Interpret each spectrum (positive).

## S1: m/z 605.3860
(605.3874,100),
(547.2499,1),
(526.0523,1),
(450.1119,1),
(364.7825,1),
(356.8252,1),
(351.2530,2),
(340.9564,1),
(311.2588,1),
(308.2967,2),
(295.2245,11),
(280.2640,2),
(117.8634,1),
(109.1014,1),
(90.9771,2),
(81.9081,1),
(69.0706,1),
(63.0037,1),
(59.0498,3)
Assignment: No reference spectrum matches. No confident formula. Low-mass fragments fit 109.1014 C8H13+, 69.0706 C5H9+, 59.0498 C3H7O+. Eluted at 45.3 min.

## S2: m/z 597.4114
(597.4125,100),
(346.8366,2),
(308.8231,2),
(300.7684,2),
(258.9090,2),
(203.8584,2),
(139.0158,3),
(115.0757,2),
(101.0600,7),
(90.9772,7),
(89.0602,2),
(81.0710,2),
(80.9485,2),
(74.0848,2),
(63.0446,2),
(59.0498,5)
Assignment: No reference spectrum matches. No confident formula. Low-mass fragments fit 115.0757 C6H11O2+, 101.0600 C5H9O2+, 89.0602 C4H9O2+, 63.0446 C2H7O2+, 59.0498 C3H7O+. Possible markers: 89.0602 (polyethylene glycol unit). Eluted at 45.3 min.

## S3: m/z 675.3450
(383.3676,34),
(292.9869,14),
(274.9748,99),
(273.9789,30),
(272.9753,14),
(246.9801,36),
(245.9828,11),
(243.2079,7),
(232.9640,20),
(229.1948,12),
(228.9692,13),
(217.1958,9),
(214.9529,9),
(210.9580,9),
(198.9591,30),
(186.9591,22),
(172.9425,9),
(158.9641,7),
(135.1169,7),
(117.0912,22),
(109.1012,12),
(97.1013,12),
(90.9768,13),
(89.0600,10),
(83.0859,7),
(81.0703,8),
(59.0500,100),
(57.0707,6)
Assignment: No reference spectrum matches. No confident formula. Low-mass fragments fit 135.1169 C10H15+, 117.0912 C6H13O2+, 109.1012 C8H13+, 97.1013 C7H13+, 89.0600 C4H9O2+, 83.0859 C6H11+, 81.0703 C6H9+. Eluted at 45.3 min.

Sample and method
Species: Bathymodiolus puteoserpentis
Acquired on: Q Exactive
Preparation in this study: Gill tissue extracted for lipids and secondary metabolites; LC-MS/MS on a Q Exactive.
Sample metadata: material: gill tissue
Data set: Bathymodiolus comp
